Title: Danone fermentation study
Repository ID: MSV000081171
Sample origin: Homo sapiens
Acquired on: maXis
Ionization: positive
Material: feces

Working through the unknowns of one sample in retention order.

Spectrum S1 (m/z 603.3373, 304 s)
415.2323=100 "C21H35O8+ (C9H16O4 lost)", 227.1278=74 "C12H19O4+", 397.2226=57 "C21H33O7+", 585.3268=36 "C30H49O11+ (H2O lost)", 189.1125=34 "C9H17O4+", 567.3151=31 "C30H47O10+ (2 H2O lost)", 125.0961=25 "C8H13O+", 416.2359=19, 171.1017=16 "C9H15O3+", 398.2226=16, 586.3279=13, 228.1291=13, 153.0881=11, 568.3186=8, 379.2107=8 "C21H31O6+", 245.1400=7, 549.3006=7, 417.2451=5, 190.1151=4, 569.3181=4, 97.1010=4, 365.1349=4, 380.2145=3, 550.3043=3, 126.0998=3, 323.1831=3, 567.2613=2, 151.1106=2
What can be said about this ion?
Tentative composition C30H51O12+.

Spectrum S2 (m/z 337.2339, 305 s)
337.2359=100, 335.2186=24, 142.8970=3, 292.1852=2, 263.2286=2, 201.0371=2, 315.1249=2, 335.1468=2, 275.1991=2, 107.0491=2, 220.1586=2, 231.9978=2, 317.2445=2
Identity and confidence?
Tentative composition C18H34NaO4+. This scan alone may not settle the call.

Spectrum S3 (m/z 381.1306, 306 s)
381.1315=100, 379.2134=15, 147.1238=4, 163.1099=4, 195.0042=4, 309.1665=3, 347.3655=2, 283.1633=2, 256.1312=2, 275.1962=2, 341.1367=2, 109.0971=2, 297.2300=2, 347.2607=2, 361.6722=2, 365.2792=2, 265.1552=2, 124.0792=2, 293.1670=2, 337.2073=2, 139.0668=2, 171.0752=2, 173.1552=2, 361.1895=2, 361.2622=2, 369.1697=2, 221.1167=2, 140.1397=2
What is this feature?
Tentative composition C20H22NaO6+.

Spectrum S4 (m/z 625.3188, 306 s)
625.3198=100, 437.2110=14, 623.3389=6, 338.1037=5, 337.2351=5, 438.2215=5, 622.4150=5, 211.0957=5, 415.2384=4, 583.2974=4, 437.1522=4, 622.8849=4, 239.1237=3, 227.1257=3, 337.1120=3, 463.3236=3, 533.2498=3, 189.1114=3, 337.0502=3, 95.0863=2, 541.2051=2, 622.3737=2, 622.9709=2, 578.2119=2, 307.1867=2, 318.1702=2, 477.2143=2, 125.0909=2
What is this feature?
Tentative composition C30H50NaO12+. This scan alone may not settle the call.

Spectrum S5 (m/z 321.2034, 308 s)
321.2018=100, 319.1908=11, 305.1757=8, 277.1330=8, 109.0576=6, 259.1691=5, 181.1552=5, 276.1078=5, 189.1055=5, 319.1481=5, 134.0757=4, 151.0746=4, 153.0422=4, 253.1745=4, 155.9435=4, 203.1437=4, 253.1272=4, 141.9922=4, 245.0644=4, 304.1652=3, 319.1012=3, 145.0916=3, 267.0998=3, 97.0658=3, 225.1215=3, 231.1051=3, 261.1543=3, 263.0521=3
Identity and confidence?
Composition C17H30NaO4+; not identified further. Another ion of the same compound would help confirm this.

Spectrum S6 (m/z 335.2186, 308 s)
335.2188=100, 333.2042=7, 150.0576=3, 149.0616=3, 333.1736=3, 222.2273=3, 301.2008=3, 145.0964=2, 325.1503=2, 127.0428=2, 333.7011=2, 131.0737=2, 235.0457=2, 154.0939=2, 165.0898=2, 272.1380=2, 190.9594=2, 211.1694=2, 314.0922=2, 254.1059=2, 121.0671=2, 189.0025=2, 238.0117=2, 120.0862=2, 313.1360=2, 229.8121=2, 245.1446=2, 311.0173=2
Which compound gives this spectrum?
Tentative composition C18H32NaO4+.

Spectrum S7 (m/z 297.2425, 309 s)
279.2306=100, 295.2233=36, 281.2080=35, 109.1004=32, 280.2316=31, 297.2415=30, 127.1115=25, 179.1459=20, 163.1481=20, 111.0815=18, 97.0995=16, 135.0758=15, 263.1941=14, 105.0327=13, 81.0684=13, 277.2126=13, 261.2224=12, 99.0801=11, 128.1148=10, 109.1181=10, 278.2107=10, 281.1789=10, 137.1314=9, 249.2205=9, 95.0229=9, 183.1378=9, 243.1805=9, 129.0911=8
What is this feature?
Composition C18H33O3+; not identified further.

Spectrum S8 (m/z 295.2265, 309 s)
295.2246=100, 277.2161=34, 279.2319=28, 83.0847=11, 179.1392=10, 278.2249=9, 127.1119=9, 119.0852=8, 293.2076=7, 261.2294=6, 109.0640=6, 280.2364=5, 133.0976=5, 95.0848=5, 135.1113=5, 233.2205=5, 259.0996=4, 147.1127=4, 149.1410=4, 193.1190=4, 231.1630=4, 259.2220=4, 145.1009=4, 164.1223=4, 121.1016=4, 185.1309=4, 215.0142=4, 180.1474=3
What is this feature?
Composition C18H31O3+; not identified further.

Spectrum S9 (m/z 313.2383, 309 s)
149.0596=100 "C9H9O2+ (C9H24O2 lost)", 295.2265=84 "C18H31O3+ (H2O lost)", 277.2156=36 "C18H29O2+ (2 H2O lost)", 296.2304=26, 249.2219=15 "C17H29O+ (CH2O2 + H2O lost)", 279.2338=11, 278.2189=11, 179.1423=8 "C12H19O+ (C6H14O3 lost)", 97.0997=7, 150.0604=7, 91.0533=6 "C7H7+", 95.0842=6, 127.1120=6 "C8H15O+ (C10H18O3 lost)", 311.1254=6, 105.0331=6 "C7H5O+", 290.6843=6, 147.1159=6 "C11H15+ (C7H18O4 lost)", 107.0863=5, 293.2119=5, 165.1285=4, 190.9691=4, 311.1893=4, 83.0875=4, 121.1024=4, 225.1084=4, 231.2036=4, 128.0777=4, 139.1122=4
Annotation?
Likely formula C18H32O4 ([M+H]+, ion C18H33O4+). (p = 0.81)

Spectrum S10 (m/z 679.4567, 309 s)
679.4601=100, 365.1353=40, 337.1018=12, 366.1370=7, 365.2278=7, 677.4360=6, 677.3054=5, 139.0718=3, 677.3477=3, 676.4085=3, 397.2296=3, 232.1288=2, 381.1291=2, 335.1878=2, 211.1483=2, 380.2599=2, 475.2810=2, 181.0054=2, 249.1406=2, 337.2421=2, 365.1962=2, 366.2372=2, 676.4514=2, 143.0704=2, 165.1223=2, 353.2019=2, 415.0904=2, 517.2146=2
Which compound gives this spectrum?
Tentative composition C33H68NaO12+. Another ion of the same compound would help confirm this.

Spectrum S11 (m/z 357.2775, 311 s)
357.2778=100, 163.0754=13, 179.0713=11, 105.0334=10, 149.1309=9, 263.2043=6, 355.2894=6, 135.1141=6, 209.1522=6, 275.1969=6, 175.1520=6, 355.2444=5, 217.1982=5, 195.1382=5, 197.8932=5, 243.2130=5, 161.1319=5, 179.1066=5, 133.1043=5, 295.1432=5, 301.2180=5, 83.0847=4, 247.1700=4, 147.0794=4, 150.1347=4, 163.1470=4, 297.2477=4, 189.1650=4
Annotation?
Composition C24H37O2+; not identified further. This scan alone may not settle the call.

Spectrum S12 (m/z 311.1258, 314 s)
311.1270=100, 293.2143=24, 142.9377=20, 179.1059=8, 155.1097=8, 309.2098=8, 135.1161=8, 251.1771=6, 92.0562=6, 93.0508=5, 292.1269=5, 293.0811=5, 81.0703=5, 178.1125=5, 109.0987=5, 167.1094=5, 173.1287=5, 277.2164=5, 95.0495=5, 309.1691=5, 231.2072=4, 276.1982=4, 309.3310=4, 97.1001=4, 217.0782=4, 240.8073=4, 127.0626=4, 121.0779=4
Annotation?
Small ions: 135.1161 C10H15+, 95.0495 C6H7O+, 81.0703 C6H9+. No formula scored well. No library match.

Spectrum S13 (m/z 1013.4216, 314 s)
1013.4213=100 "C46H70NaO23+ precursor", 953.4034=35 "C46H65O21+ (H5NaO2 lost)", 311.1235=27 "C17H20NaO4+", 703.4089=24 "C32H63O16+", 954.4006=19 "C44H67NaO21+•", 773.3336=16 "C38H54NaO15+", 620.2388=13, 893.3762=13, 166.0828=11, 713.3291=10, 714.3110=9, 1011.5403=9, 157.1021=9, 469.0406=9, 337.1059=8 "C20H17O5+", 620.1800=7 "C22H36O20+•", 331.2050=7 "C24H27O+", 833.3651=7 "C35H61O22+ (C11H9NaO lost)", 372.0881=7, 451.2430=7, 704.4185=7, 184.0696=6, 571.9609=6, 619.2336=6 "C29H40NaO13+", 829.7763=6, 145.1112=6, 205.1024=6, 207.1000=6
Best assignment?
Tentative composition C46H70NaO23+. This scan alone may not settle the call. (p = 0.80)

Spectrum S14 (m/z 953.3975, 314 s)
953.3973=100 "C44H66NaO21+ precursor", 893.3697=28, 773.3217=11, 415.2764=11, 593.2900=10 "C29H46NaO11+", 129.0680=9, 894.3956=8, 333.2155=7, 169.1010=7 "C13H13+", 247.1463=7, 560.3333=7, 392.2446=6, 117.0728=6, 834.3510=6, 181.1185=6, 239.1407=6 "C15H20NaO+", 951.5157=6, 555.3007=5 "C25H47O13+", 653.2877=5 "C25H49O19+", 391.2237=5 "C24H32NaO3+", 936.3210=5, 156.0843=5, 331.2014=5 "C22H28NaO+", 511.2075=5, 895.3731=5, 294.2989=5, 833.3939=5, 406.9647=5
Annotation?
Tentative composition C44H66NaO21+. This scan alone may not settle the call. (p = 0.84)

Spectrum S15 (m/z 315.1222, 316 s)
149.0597=100 "C9H9O2+ (C9H10O3 lost)", 150.0630=12, 105.0336=11 "C7H5O+"
Best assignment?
[M+H]+ of C18H18O5; best candidate, uncertain: Diethylene glycol dibenzoate, O=C(OCCOCCOC(=O)c1ccccc1)c1ccccc1. (p = 0.62).
Chance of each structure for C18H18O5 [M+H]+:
- Diethylene glycol dibenzoate, O=C(OCCOCCOC(=O)c1ccccc1)c1ccccc1, p=0.62
- other, p=0.38

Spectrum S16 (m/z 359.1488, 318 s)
149.0592=100 "C9H9O2+", 150.0637=11, 357.2801=10, 105.0335=9 "C7H5O+", 247.1696=2, 135.1167=2, 215.1844=2, 123.0805=1, 149.1298=1, 105.0700=1, 333.8563=1
Best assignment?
[M+H]+ of C20H22O6; best candidate, uncertain: Triethylene glycol dibenzoate, O=C(OCCOCCOCCOC(=O)c1ccccc1)c1ccccc1. (p = 0.60).
Chance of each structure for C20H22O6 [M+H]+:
- Triethylene glycol dibenzoate, O=C(OCCOCCOCCOC(=O)c1ccccc1)c1ccccc1, p=0.60
- other, p=0.40

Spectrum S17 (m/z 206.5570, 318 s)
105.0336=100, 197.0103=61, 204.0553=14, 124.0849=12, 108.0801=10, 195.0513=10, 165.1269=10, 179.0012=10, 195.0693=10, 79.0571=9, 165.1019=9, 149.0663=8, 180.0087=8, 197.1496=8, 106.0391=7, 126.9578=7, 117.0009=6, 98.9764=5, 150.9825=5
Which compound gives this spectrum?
No formula scored well. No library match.

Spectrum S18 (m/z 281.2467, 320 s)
263.2359=100 "C18H31O+ (H2O lost)", 281.2462=73 "C18H33O2+ precursor", 97.0994=70, 245.2229=58, 161.1321=53, 95.0856=43 "C7H11+ (C11H22O2 lost)", 155.1436=42 "C10H19O+ (C8H14O lost)", 123.1175=39 "C9H15+ (C9H18O2 lost)", 83.0859=38 "C6H11+ (C12H22O2 lost)", 111.1144=35, 81.0695=35 "C6H9+", 179.1440=31, 165.1258=28, 147.1163=27 "C11H15+ (C7H18O2 lost)", 175.1467=26, 264.2377=26, 155.1031=22, 93.0699=20 "C7H9+ (C11H24O2 lost)", 151.1109=20 "C10H15O+ (C8H18O lost)", 85.1013=19 "C6H13+ (C12H20O2 lost)", 109.1016=19 "C8H13+ (C10H20O2 lost)", 137.1312=19 "C10H17+ (C8H16O2 lost)", 119.0829=18, 137.0941=18, 163.1465=18, 141.1269=17 "C9H17O+ (C9H16O lost)", 139.1477=17 "C10H19+ (C8H14O2 lost)", 165.1625=17 "C12H21+ (C6H12O2 lost)"
Annotation?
Composition C18H33O2+; not identified further. This scan alone may not settle the call. (p = 0.98)

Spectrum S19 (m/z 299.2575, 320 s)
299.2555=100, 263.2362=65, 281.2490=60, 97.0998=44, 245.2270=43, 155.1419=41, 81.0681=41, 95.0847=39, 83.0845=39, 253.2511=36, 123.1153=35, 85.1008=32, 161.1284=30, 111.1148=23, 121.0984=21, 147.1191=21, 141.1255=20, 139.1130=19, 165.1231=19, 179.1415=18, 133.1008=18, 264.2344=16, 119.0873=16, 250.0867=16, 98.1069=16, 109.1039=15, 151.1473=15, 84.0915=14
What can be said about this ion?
Losses from the precursor: 2 H2O to 263.2362, CH2O2 to 253.2511. Small ions: 151.1473 C11H19+, 95.0847 C7H11+, 85.1008 C6H13+. No formula scored well. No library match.
